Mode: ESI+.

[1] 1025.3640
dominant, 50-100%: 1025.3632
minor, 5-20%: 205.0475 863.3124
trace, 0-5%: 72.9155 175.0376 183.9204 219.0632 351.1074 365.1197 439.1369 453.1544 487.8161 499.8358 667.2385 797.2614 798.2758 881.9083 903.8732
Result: Ion C49H62NaO22+, likely [M+Na]+ of C49H62O22; structure open. Another ion of the same compound would help confirm this. tR 5.0 min.
Peak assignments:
  1025.3632: C49H62NaO22+ precursor
  797.2614: C38H46NaO17+
  365.1197: C16H22NaO8+
  351.1074: C17H19O8+
  219.0632: C10H12NaO4+
  205.0475: C9H10NaO4+
  175.0376: C8H8NaO3+

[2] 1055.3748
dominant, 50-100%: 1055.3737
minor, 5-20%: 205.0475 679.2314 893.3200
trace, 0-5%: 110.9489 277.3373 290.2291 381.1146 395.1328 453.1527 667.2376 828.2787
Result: Ion C50H64NaO23+, likely [M+Na]+ of C50H64O23; structure open. Another ion of the same compound would help confirm this. tR 5.1 min.
Peak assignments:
  1055.3737: C50H64NaO23+ precursor
  893.3200: C44H54NaO18+
  828.2787: C39H49NaO18+•
  679.2314: C25H43O21+
  381.1146: C16H22NaO9+
  205.0475: C9H10NaO4+

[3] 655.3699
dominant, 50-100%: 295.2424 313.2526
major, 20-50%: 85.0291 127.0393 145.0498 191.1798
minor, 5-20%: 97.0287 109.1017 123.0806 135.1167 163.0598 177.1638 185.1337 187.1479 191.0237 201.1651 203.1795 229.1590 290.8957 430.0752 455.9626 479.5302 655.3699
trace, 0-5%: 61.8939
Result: Best ion formula, uncertain: C34H55O12+. tR 5.3 min.
Possible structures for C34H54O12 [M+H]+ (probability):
  CC1(C)C2=CCC3C(C)(C(=O)CC4(C)CCCC34C)C2CCC1OC1OC(COC2OC(CO)C(O)C(O)C2O)C(O)C(O)C1O (16%)
  other (84%)
Peak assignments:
  655.3699: C34H55O12+ precursor
  313.2526: C22H33O+
  295.2424: C22H31+
  229.1590: C16H21O+
  203.1795: C15H23+
  191.1798: C14H23+
  187.1479: C14H19+
  177.1638: C13H21+
  163.0598: C6H11O5+
  145.0498: C6H9O4+
  135.1167: C10H15+
  127.0393: C6H7O3+
  123.0806: C8H11O+
  109.1017: C8H13+
  97.0287: C5H5O2+
  85.0291: C4H5O2+

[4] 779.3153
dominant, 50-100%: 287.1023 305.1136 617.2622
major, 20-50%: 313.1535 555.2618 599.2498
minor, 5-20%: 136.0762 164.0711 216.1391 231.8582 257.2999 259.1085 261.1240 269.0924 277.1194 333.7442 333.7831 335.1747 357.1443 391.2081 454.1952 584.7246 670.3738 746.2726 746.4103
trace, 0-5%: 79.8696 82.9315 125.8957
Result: Best ion formula, uncertain: C39H47N4O13+. tR 5.5 min.
Peak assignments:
  617.2622: C33H37N4O8+
  454.1952: C21H30N2O9+•
  357.1443: C19H21N2O5+
  335.1747: C21H23N2O2+
  313.1535: C18H21N2O3+
  305.1136: C15H17N2O5+
  287.1023: C15H15N2O4+
  277.1194: C14H17N2O4+
  269.0924: C15H13N2O3+
  261.1240: C14H17N2O3+
  259.1085: C14H15N2O3+
  216.1391: C14H18NO+
  164.0711: C9H10NO2+
  136.0762: C8H10NO+

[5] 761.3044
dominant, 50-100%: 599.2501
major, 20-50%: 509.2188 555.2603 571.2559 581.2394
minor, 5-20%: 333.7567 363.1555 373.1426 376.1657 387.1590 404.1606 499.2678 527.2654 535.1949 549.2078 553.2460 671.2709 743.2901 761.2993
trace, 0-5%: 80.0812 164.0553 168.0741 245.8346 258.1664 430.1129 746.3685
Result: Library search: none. No confident formula. Mass differences fit C6H10O5 to 599.2501, C6H12O6 to 581.2394. tR 5.6 min.

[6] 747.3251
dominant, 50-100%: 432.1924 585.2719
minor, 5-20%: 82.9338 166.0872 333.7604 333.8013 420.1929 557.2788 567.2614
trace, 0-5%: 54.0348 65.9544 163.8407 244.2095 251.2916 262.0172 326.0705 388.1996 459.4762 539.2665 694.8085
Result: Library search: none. Ranked ion formulas (unconfirmed): C40H51N4O6S2+ (67% of fragment height). Mass differences fit C6H10O5 to 585.2719, C6H12O6 to 567.2614. Fragments with one fitting formula: 166.0872 C9H12NO2+. tR 5.7 min.

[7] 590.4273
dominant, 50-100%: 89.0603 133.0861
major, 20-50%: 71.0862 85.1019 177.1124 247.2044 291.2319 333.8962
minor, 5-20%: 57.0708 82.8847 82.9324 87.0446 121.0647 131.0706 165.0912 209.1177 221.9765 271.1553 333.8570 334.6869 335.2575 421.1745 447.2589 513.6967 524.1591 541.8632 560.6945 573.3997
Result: [M+NH4]+ of C31H56O9; a weak lead is CCCCCCCCCc1ccc(OCCOCCOCCOCCOCCOCCOCCOCCO)cc1 or something close to it. Class: Phenol ethers. tR 6.7 min.
Possible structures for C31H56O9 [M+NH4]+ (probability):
  CCCCCCCCCc1ccc(OCCOCCOCCOCCOCCOCCOCCOCCO)cc1 (42%)
  CCCCCCC(C)(C)c1ccc(OCCOCCOCCOCCOCCOCCOCCOCCO)cc1 (7%)
  CCC(C)CCC(CC)c1ccc(OCCOCCOCCOCCOCCOCCOCCOCCO)cc1 (3%)
  other (48%)
Peak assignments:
  573.3997: C31H57O9+ (loss of NH3)
  447.2589: C22H39O9+
  291.2319: C19H31O2+
  271.1553: C14H23O5+
  209.1177: C12H17O3+
  165.0912: C10H13O2+
  131.0706: C6H11O3+
  121.0647: C8H9O+
  87.0446: C4H7O2+
  85.1019: C6H13+
  71.0862: C5H11+
  57.0708: C4H9+

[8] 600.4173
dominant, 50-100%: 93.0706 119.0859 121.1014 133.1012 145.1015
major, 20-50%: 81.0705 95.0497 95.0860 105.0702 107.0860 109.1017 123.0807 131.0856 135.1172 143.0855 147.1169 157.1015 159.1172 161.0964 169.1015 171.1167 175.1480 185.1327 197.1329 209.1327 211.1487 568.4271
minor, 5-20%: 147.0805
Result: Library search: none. Ranked ion formulas (unconfirmed): C36H59NO4P+ (100% of fragment height). Fragments with one fitting formula: 171.1167 C13H15+, 169.1015 C13H13+, 159.1172 C12H15+, 157.1015 C12H13+, 147.1169 C11H15+, 145.1015 C11H13+, 143.0855 C11H11+, 135.1172 C10H15+, 133.1012 C10H13+, 131.0856 C10H11+, 123.0807 C8H11O+, 121.1014 C9H13+, 119.0859 C9H11+, 109.1017 C8H13+, 107.0860 C8H11+, 105.0702 C8H9+, 95.0860 C7H11+, 95.0497 C6H7O+, 93.0706 C7H9+, 81.0705 C6H9+. tR 7.5 min.

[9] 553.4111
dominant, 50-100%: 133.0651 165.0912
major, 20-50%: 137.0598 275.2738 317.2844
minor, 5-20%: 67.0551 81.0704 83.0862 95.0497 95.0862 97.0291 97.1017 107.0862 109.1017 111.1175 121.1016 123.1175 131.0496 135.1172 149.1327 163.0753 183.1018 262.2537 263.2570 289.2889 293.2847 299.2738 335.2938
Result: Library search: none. Ranked ion formulas (unconfirmed): C32H57O7+ (97% of fragment height). If right, neutral C32H56O7, [M+H]+. If C32H57O7+: peaks explained: 335.2938 C22H39O2+, 317.2844 C22H37O+, 299.2738 C22H35+, 293.2847 C20H37O+, 289.2889 C21H37+, 275.2738 C20H35+, 183.1018 C10H15O3+, 165.0912 C10H13O2+, 163.0753 C10H11O2+, 149.1327 C11H17+, 137.0598 C8H9O2+, 135.1172 C10H15+, 133.0651 C9H9O+, 131.0496 C9H7O+, 123.1175 C9H15+, 121.1016 C9H13+, 111.1175 C8H15+, 109.1017 C8H13+, 107.0862 C8H11+, 97.1017 C7H13+, 97.0291 C5H5O2+, 95.0862 C7H11+, 95.0497 C6H7O+, 83.0862 C6H11+, 81.0704 C6H9+, 67.0551 C5H7+. tR 7.7 min.

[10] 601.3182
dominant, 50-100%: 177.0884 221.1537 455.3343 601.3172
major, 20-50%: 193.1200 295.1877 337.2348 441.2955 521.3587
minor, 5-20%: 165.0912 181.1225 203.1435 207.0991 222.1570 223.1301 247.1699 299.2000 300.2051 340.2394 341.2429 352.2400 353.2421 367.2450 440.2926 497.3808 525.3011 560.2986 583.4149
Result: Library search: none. No confident formula. tR 8.0 min.

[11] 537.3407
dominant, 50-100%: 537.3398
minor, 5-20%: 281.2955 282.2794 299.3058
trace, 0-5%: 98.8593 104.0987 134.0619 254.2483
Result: The ion is C28H50NaO8+. Another ion of the same compound would help confirm this. tR 8.2 min.

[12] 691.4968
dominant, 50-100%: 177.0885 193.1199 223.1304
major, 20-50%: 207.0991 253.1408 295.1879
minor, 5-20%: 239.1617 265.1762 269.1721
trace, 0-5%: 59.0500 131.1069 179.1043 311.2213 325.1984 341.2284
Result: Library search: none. Ranked ion formulas (unconfirmed): C35H72NaO11+ (94% of fragment height). tR 8.2 min.

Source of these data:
Source: Lobelia cardinalis
MS platform: Orbitrap Fusion
Setting: botanical garden, adult live plants
Material: leaf
Study: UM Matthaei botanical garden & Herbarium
